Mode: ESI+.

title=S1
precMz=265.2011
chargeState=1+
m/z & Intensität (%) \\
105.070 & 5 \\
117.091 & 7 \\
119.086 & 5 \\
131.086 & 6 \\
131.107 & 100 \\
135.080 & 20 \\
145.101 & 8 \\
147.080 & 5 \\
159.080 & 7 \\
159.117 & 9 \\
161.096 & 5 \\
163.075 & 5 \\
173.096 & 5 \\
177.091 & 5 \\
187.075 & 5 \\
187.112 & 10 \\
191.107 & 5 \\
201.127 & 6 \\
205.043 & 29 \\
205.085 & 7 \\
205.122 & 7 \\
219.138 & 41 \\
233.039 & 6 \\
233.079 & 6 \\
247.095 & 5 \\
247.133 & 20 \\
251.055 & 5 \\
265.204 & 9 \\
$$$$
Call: Fragments with one fitting formula: 131.107 C7H15O2+, 117.091 C6H13O2+. No confident formula. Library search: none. tR 5.8 min.

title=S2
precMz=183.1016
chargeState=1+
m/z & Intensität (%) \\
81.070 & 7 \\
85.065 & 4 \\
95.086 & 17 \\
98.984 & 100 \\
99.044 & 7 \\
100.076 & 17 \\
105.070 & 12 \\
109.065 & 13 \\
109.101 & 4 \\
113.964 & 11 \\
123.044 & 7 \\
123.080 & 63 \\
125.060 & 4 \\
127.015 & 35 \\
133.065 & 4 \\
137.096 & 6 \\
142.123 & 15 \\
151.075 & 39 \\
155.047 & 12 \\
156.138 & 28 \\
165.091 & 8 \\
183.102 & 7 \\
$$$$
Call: Ion formula C10H15O3+; adduct and structure open. Much of the strong signal is not assigned to this ion. tR 5.8 min.

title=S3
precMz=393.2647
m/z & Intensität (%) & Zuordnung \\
81.070 & 10 & C6H9+ \\
87.044 & 17 & C4H7O2+ \\
89.060 & 100 &  \\
99.080 & 17 & C6H11O+ \\
109.065 & 6 & C7H9O+ \\
133.086 & 60 &  \\
157.101 & 7 & C12H13+ \\
159.080 & 6 & C11H11O+ \\
177.112 & 14 &  \\
227.107 & 7 &  \\
241.123 & 8 &  \\
255.139 & 6 &  \\
269.118 & 8 &  \\
283.133 & 8 &  \\
283.169 & 7 &  \\
287.128 & 7 &  \\
297.113 & 7 &  \\
301.144 & 7 &  \\
311.164 & 6 &  \\
315.124 & 8 &  \\
315.160 & 6 &  \\
329.138 & 9 &  \\
329.175 & 7 &  \\
333.133 & 7 &  \\
347.148 & 8 &  \\
357.171 & 7 &  \\
375.140 & 16 &  \\
375.190 & 8 &  \\
$$$$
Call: Ion formula probably C23H37O5+. Estimated probability 0.70. tR 5.8 min.

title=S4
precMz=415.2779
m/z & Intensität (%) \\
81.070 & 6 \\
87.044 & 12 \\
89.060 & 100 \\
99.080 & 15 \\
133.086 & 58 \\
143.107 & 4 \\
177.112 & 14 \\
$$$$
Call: Fragments with one fitting formula: 133.086 C6H13O3+, 99.080 C6H11O+, 89.060 C4H9O2+, 87.044 C4H7O2+, 81.070 C6H9+. No confident formula. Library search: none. tR 5.9 min.

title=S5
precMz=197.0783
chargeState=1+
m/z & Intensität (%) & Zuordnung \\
81.070 & 23 & C6H9+ \\
85.065 & 7 & C5H9O+ \\
91.054 & 11 & C7H7+ \\
93.070 & 15 & C7H9+ \\
95.049 & 12 & C6H7O+ \\
95.086 & 24 & C7H11+ \\
99.044 & 9 & C5H7O2+ (loss of C3H7NaO2) \\
105.070 & 24 & C8H9+ (loss of H5NaO4) \\
107.085 & 15 &  \\
109.065 & 20 & C7H9O+ (loss of CH5NaO3) \\
109.101 & 23 &  \\
113.060 & 13 & C6H9O2+ (loss of C2H5NaO2) \\
119.086 & 25 &  \\
121.065 & 15 & C8H9O+ (loss of H5NaO3) \\
123.080 & 86 & C8H11O+ (loss of H3NaO3) \\
123.117 & 9 &  \\
133.101 & 16 &  \\
137.060 & 32 & C8H9O2+ (loss of H5NaO2) \\
137.096 & 31 &  \\
139.075 & 10 & C8H11O2+ (loss of H3NaO2) \\
141.055 & 6 & C7H9O3+ (loss of CH5NaO) \\
147.080 & 39 &  \\
151.112 & 34 &  \\
161.096 & 11 &  \\
165.055 & 8 &  \\
165.091 & 65 &  \\
179.107 & 39 &  \\
197.079 & 100 & precursor \\
$$$$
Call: Ion formula probably C8H14NaO4+. This scan alone may not settle the call. Estimated probability 0.86. tR 5.9 min.

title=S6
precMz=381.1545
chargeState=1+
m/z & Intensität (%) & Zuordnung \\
157.101 & 21 & C12H13+ \\
171.117 & 16 & C13H15+ \\
173.096 & 18 & C12H13O+ \\
199.112 & 17 & C14H15O+ \\
213.127 & 17 & C15H17O+ \\
215.106 & 23 & C14H15O2+ \\
229.122 & 24 & C15H17O2+ \\
239.107 & 16 & C16H15O2+ \\
243.102 & 22 & C15H15O3+ \\
243.138 & 21 & C16H19O2+ \\
257.117 & 25 & C16H17O3+ \\
271.133 & 20 & C17H19O3+ \\
275.128 & 18 & C16H19O4+ \\
285.113 & 22 & C17H17O4+ (loss of C2H8O4) \\
285.148 & 18 & C18H21O3+ (loss of CH4O5) \\
299.128 & 18 & C18H19O4+ (loss of CH6O4) \\
299.164 & 18 &  \\
303.123 & 31 & C17H19O5+ (loss of C2H6O3) \\
317.139 & 23 & C18H21O5+ (loss of CH2O2 + H2O) \\
317.175 & 21 &  \\
321.134 & 18 & C17H21O6+ (loss of C2H4O2) \\
331.119 & 16 & C18H19O6+ (loss of CH6O2) \\
335.149 & 19 & C18H23O6+ (loss of CH2O2) \\
345.133 & 17 & C19H21O6+ (loss of 2 H2O) \\
345.170 & 20 &  \\
363.141 & 31 &  \\
363.184 & 20 &  \\
381.153 & 100 & precursor \\
$$$$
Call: C19H25O8+; most likely C19H24O8 as [M+H]+. No structure assigned. Estimated probability 0.91. tR 5.9 min.

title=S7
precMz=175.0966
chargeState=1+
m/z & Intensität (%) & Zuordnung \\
83.049 & 21 & C5H7O+ (loss of C3H8O3) \\
97.065 & 13 & C6H9O+ (loss of C2H6O3) \\
111.044 & 100 & C6H7O2+ (loss of C2H8O2) \\
115.075 & 99 & C6H11O2+ (piece *CCCCC(=O)OC) \\
129.055 & 44 & C6H9O3+ (loss of C2H6O) \\
143.070 & 31 & C7H11O3+ (loss of CH4O) \\
161.081 & 21 & C7H13O4+ (loss of CH2) \\
$$$$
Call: Likely Dimethyl adipate, COC(=O)CCCCC(=O)OC (C8H14O4, [M+H]+). Estimated probability 0.75. tR 5.9 min.
Structure candidates for C8H14O4 [M+H]+, most likely first: Dimethyl adipate, COC(=O)CCCCC(=O)OC 75%; not listed 25%

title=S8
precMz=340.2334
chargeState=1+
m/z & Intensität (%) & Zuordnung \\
85.028 & 28 & C4H5O2+ \\
89.060 & 11 & C4H9O2+ \\
101.060 & 6 & C5H9O2+ \\
101.096 & 5 & C6H13O+ \\
107.070 & 8 & C4H11O3+ \\
111.044 & 7 & C6H7O2+ \\
115.112 & 47 & C7H15O+ \\
117.054 & 5 & C5H9O3+ \\
117.091 & 10 & C6H13O2+ \\
131.070 & 11 & C6H11O3+ \\
143.034 & 5 & C6H7O4+ \\
145.086 & 4 & C7H13O3+ \\
163.133 & 21 & C8H19O3+ \\
173.154 & 12 & C10H21O2+ \\
191.164 & 100 & C10H23O3+ \\
259.133 & 5 &  \\
277.143 & 7 &  \\
305.138 & 11 &  \\
323.149 & 10 &  \\
$$$$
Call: Ion formula probably C15H34NO7+. This ion alone may not settle the call. Estimated probability 0.85. tR 6.0 min.

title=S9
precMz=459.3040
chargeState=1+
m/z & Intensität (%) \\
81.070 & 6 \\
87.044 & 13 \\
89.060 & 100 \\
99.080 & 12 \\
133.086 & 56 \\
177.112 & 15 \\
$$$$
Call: Fragments with one fitting formula: 133.086 C6H13O3+, 99.080 C6H11O+, 89.060 C4H9O2+, 87.044 C4H7O2+, 81.070 C6H9+. No confident formula. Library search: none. tR 6.1 min.

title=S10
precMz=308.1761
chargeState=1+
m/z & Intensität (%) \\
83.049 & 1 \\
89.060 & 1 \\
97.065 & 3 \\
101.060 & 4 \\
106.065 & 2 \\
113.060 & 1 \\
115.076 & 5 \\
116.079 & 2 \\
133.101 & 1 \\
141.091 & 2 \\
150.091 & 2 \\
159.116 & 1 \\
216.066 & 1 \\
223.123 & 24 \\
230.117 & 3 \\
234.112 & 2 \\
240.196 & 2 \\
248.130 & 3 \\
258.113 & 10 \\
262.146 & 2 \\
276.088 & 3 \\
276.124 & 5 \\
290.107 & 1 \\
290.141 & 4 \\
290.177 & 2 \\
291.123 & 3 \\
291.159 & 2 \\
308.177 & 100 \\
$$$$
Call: Ion formula probably C19H22N3O+. tR 6.1 min.

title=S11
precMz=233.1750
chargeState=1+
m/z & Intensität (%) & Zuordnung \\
81.070 & 41 & C6H9+ \\
95.086 & 16 & C7H11+ \\
97.065 & 25 & C6H9O+ \\
99.080 & 29 & C6H11O+ \\
101.060 & 16 & C5H9O2+ \\
101.096 & 18 & C6H13O+ \\
105.070 & 20 & C8H9+ \\
111.044 & 22 & C6H7O2+ \\
115.075 & 59 & C6H11O2+ \\
117.091 & 100 & C6H13O2+ \\
119.086 & 43 & C9H11+ \\
123.080 & 39 & C8H11O+ \\
129.054 & 19 &  \\
143.070 & 14 &  \\
145.101 & 23 & C11H13+ (loss of CH12O4) \\
147.081 & 16 &  \\
151.075 & 42 &  \\
156.110 & 20 &  \\
157.122 & 15 & C9H17O2+ (loss of C3H8O2) \\
159.081 & 13 &  \\
159.117 & 21 &  \\
161.081 & 12 & C7H13O4+ (loss of C5H12) \\
165.091 & 18 &  \\
173.060 & 14 &  \\
173.096 & 31 &  \\
173.132 & 16 &  \\
187.112 & 17 &  \\
215.106 & 15 &  \\
$$$$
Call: Ion formula probably C12H25O4+. Estimated probability 0.82. tR 6.2 min.

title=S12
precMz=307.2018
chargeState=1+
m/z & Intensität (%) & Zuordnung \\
101.060 & 37 & C5H9O2+ \\
134.096 & 100 & C9H12N+ \\
289.144 & 6 &  \\
307.200 & 7 & precursor \\
$$$$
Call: Ion formula probably C17H27N2O3+. Estimated probability 0.56. tR 6.2 min.

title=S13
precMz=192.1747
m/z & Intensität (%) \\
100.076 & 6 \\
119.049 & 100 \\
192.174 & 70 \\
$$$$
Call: Ion formula probably C13H22N+. tR 6.2 min.

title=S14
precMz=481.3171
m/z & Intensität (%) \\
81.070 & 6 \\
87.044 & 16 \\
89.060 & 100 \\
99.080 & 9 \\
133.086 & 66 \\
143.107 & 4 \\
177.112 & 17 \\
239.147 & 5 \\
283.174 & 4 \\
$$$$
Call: Fragments with one fitting formula: 133.086 C6H13O3+, 99.080 C6H11O+, 89.060 C4H9O2+, 87.044 C4H7O2+, 81.070 C6H9+. Formula candidates: C27H45O7+ (score 0.45, explains 83%). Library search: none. tR 6.2 min.

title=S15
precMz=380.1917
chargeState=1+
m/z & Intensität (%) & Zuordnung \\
87.044 & 100 & C4H7O2+ \\
105.055 & 25 & C4H9O3+ \\
155.070 & 87 & C8H11O3+ \\
173.081 & 52 & C8H13O4+ \\
191.091 & 32 & C8H15O5+ \\
241.106 & 6 &  \\
259.118 & 24 & C12H19O6+ \\
277.128 & 12 & C12H21O7+ \\
345.172 & 5 &  \\
363.184 & 4 &  \\
$$$$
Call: Likely CC(O)CC(=O)OC(C)CC(=O)OC(C)CC(=O)OC(C)CC(=O)O (C16H26O9, [M+NH4]+). Estimated probability 0.71. tR 6.2 min.
Structure candidates for C16H26O9 [M+NH4]+, most likely first: CC(O)CC(=O)OC(C)CC(=O)OC(C)CC(=O)OC(C)CC(=O)O 71%; not listed 29%

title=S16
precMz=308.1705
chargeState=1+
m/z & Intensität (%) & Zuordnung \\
87.044 & 71 & C4H7O2+ \\
101.060 & 100 & C5H9O2+ \\
105.055 & 5 & C4H9O3+ \\
119.070 & 89 & C5H11O3+ \\
155.070 & 42 & C8H11O3+ \\
173.081 & 32 & C8H13O4+ \\
187.096 & 12 & C9H15O4+ \\
191.091 & 5 & C8H15O5+ \\
205.107 & 31 & C9H17O5+ \\
$$$$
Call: Tentatively COC(=O)CC(C)OC(=O)CC(C)OC(=O)CC(C)O (C13H22O7, [M+NH4]+). Estimated probability 0.51. tR 6.2 min.
Structure candidates for C13H22O7 [M+NH4]+, most likely first: COC(=O)CC(C)OC(=O)CC(C)OC(=O)CC(C)O 51%; not listed 49%

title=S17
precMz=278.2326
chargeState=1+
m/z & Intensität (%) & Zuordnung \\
81.070 & 18 & C6H9+ \\
87.044 & 5 & C4H7O2+ \\
93.070 & 4 & C7H9+ \\
99.080 & 45 & C6H11O+ \\
101.096 & 11 & C6H13O+ \\
105.070 & 7 & C8H9+ \\
107.085 & 5 & C8H11+ \\
111.044 & 6 & C6H7O2+ \\
115.075 & 57 & C6H11O2+ \\
117.091 & 20 & C6H13O2+ \\
119.086 & 4 & C9H11+ \\
123.080 & 12 & C8H11O+ \\
151.075 & 38 &  \\
157.122 & 100 &  \\
165.091 & 9 &  \\
175.133 & 5 & C9H19O3+ \\
183.102 & 20 &  \\
193.086 & 7 &  \\
201.111 & 10 &  \\
211.096 & 7 &  \\
218.082 & 5 &  \\
218.119 & 5 &  \\
229.108 & 9 &  \\
233.175 & 82 & C12H25O4+ (loss of C2H7N) \\
246.113 & 5 &  \\
260.131 & 8 &  \\
260.162 & 8 &  \\
261.133 & 5 &  \\
$$$$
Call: C14H32NO4+; most likely C14H28O4 as [M+NH4]+. No structure assigned. This scan alone may not settle the call. Estimated probability 0.70. tR 6.3 min.

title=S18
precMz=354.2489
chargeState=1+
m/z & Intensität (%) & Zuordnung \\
75.044 & 58 & C3H7O2+ \\
83.049 & 5 & C5H7O+ \\
85.029 & 16 & C4H5O2+ \\
87.044 & 12 & C4H7O2+ \\
89.060 & 6 & C4H9O2+ \\
99.044 & 42 & C5H7O2+ \\
101.060 & 22 & C5H9O2+ \\
111.044 & 12 & C6H7O2+ \\
115.112 & 51 & C7H15O+ \\
117.091 & 5 & C6H13O2+ \\
125.060 & 9 & C7H9O2+ \\
143.070 & 15 & C7H11O3+ \\
157.086 & 6 & C8H13O3+ \\
163.133 & 10 & C8H19O3+ \\
173.154 & 12 & C10H21O2+ \\
175.097 & 8 & C8H15O4+ \\
191.164 & 100 & C10H23O3+ \\
291.159 & 5 &  \\
319.154 & 8 &  \\
337.165 & 8 &  \\
$$$$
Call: C16H36NO7+; most likely C16H32O7 as [M+NH4]+. No structure assigned. Estimated probability 0.89. tR 6.4 min.

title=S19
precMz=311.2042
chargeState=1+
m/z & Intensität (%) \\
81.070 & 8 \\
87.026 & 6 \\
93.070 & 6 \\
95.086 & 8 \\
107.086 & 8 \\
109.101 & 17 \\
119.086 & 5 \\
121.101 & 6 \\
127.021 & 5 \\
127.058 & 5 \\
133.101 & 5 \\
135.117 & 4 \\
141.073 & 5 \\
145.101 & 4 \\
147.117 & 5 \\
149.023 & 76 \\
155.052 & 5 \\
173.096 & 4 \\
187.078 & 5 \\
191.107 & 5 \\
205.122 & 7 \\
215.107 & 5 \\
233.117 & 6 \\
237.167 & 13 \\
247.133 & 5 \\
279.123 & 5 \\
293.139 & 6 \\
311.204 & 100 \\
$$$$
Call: Fragments with one fitting formula: 147.117 C11H15+, 135.117 C10H15+, 133.101 C10H13+, 121.101 C9H13+, 119.086 C9H11+, 109.101 C8H13+, 107.086 C8H11+, 95.086 C7H11+, 93.070 C7H9+, 81.070 C6H9+. No confident formula. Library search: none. tR 6.4 min.

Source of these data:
Source given for the study: environmental samples
MS platform: Q Exactive
Preparation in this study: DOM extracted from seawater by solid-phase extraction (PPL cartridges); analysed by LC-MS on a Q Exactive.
Run details: material: coral reef seawater dissolved organic matter; setting: coral reef; extract: solid-phase extraction (PPL); method: Q Exactive LC-MS
Study: DOM - Curacao Coral Reef
Accession: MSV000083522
